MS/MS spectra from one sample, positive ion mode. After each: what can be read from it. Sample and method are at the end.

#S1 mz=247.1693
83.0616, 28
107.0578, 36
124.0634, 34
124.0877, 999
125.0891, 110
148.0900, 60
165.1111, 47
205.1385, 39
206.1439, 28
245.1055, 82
Tentative composition C16H23O2+. A better scan would help confirm this. Confidence 0.87. Retention time: 9.5 min.

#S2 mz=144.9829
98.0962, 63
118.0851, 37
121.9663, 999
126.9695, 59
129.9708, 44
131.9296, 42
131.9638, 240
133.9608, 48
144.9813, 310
Likely inorganic or metal-containing ion. Confidence 0.80. Retention time: 9.6 min.

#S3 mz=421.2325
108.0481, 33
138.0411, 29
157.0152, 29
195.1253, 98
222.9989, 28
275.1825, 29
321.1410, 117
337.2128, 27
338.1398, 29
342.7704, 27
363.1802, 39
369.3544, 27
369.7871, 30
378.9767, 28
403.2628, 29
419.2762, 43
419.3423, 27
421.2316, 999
Tentative composition C18H39NaO7P+. A better scan would help confirm this. Retention time: 9.6 min.

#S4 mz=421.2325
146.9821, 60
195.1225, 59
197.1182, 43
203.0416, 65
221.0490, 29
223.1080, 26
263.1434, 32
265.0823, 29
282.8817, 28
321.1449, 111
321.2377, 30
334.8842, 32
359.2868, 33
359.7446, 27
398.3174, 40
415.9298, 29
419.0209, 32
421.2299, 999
Fragment formulas: 321.1449 C12H27NaO6P+, 146.9821 C2H5NaO4P+. [M+Na]+ of C18H39O7P; best candidate, uncertain: Tri(butoxyethyl)phosphate, CCCCOCCOP(=O)(OCCOCCCC)OCCOCCCC. Retention time: 9.6 min.

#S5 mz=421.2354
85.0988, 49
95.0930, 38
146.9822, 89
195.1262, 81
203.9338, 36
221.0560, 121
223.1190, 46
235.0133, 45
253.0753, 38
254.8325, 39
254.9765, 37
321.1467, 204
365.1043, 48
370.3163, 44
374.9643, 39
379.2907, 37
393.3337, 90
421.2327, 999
Tentative composition C18H39NaO7P+. A better scan would help confirm this. Retention time: 9.7 min.

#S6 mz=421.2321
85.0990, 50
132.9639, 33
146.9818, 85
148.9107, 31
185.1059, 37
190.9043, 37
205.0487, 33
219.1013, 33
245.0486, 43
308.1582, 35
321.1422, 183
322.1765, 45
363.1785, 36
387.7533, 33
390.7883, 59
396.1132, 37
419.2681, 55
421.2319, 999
Main product ions: 321.1422 C12H27NaO6P+, 146.9818 C2H5NaO4P+. [M+Na]+ of C18H39O7P; best candidate, uncertain: Tri(butoxyethyl)phosphate, CCCCOCCOP(=O)(OCCOCCCC)OCCOCCCC. Retention time: 9.7 min.

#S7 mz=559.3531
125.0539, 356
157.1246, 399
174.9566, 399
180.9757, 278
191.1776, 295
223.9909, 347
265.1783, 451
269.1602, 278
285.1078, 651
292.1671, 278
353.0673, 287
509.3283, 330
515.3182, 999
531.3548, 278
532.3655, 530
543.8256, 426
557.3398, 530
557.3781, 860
Unknown. Retention time: 9.7 min.

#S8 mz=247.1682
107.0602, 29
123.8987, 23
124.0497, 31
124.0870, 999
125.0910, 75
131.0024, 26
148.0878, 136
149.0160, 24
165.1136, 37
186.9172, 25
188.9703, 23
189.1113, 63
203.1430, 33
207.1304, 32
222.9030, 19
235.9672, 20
Composition C16H23O2+; not identified further. A better scan would help confirm this. Retention time: 9.7 min.

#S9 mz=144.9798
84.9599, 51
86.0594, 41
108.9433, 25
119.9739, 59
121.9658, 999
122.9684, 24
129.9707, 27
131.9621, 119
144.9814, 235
Likely inorganic or metal-containing ion. Confidence 0.80. Retention time: 9.7 min.

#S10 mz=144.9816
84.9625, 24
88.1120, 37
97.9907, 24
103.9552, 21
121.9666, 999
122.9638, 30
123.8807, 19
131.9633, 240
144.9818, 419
Likely inorganic or metal-containing ion. Confidence 0.80. Retention time: 9.8 min.

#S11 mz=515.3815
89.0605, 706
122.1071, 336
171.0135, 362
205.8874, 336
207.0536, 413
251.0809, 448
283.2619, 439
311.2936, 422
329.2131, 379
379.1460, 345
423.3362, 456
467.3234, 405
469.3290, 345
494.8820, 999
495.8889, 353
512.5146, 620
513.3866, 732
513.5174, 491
By mass alone: 89.0605 C4H9O2+. Often a marker: 89.0605 (polyethylene glycol unit); isomers are possible. Retention time: 9.8 min.

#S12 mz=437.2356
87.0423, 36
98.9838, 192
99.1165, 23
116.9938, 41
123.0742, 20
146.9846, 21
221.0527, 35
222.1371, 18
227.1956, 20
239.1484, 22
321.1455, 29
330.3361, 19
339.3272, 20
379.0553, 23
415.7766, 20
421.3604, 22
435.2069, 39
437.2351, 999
By mass alone: 99.1165 C7H15+. Retention time: 9.8 min.

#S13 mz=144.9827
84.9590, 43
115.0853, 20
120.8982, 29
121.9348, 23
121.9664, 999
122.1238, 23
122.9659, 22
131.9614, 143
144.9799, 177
Likely inorganic or metal-containing ion. Confidence 0.80. Retention time: 9.8 min.

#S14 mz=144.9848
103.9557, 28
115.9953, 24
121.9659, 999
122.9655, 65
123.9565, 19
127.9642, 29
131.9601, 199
Likely inorganic or metal-containing ion. A better scan would help confirm this. Confidence 0.72. Retention time: 9.8 min.

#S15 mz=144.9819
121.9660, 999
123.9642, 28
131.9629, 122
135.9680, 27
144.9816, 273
Likely inorganic or metal-containing ion. Confidence 0.80. Retention time: 9.9 min.

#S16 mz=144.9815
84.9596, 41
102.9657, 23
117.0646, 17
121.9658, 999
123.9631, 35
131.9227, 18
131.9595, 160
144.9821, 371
Likely inorganic or metal-containing ion. Confidence 0.80. Retention time: 9.9 min.

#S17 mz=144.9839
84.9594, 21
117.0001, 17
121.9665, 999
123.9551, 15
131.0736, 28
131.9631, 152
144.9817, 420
Tentative composition C5H2N2NaS+. A better scan would help confirm this. Some main peaks are unassigned, so the spectrum may be mixed. Retention time: 9.9 min.

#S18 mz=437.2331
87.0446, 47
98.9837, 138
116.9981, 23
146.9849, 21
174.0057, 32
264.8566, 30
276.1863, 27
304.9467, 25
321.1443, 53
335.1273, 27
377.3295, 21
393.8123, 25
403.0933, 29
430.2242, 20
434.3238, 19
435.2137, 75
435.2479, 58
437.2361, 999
By mass alone: 87.0446 C4H7O2+. Retention time: 9.9 min.

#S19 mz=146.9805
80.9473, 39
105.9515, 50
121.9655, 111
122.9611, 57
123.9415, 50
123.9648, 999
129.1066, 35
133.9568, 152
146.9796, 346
Likely inorganic or metal-containing ion. Confidence 0.80. Retention time: 9.9 min.

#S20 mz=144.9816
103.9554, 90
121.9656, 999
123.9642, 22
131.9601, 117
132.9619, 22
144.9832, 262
Likely inorganic or metal-containing ion. Confidence 0.80. Retention time: 10.0 min.

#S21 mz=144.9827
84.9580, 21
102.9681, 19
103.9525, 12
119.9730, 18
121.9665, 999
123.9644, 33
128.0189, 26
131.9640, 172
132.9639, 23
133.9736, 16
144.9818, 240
Likely inorganic or metal-containing ion. Confidence 0.80. Retention time: 10.0 min.

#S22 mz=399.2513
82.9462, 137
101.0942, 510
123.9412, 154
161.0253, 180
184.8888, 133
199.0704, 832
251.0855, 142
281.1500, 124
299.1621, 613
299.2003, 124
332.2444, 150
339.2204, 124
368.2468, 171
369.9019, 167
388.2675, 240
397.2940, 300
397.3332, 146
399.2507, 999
Assigned ions: 299.1621 C12H28O6P+, 281.1500 C12H26O5P+. Composition C18H40O7P+; not identified further. Retention time: 10.0 min.

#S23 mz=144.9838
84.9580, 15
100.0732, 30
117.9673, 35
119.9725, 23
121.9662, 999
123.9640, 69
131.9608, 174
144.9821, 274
Likely inorganic or metal-containing ion. Confidence 0.80. Retention time: 10.0 min.

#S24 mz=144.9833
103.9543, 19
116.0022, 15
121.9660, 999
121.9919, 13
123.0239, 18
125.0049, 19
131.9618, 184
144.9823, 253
Tentative composition C5H2N2NaS+. A better scan would help confirm this. Some main peaks are unassigned, so the spectrum may be mixed. Retention time: 10.0 min.

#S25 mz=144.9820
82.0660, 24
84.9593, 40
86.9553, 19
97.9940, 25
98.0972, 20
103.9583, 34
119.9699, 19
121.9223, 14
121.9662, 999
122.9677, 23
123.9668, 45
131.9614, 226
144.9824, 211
Likely inorganic or metal-containing ion. Confidence 0.80. Retention time: 10.0 min.

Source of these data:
Organism or sample type: Homo sapiens
MS platform: maXis impact HD
Run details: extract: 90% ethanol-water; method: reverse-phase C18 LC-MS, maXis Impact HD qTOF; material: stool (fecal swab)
Study: American Gut Phase 1 - Metabolomics
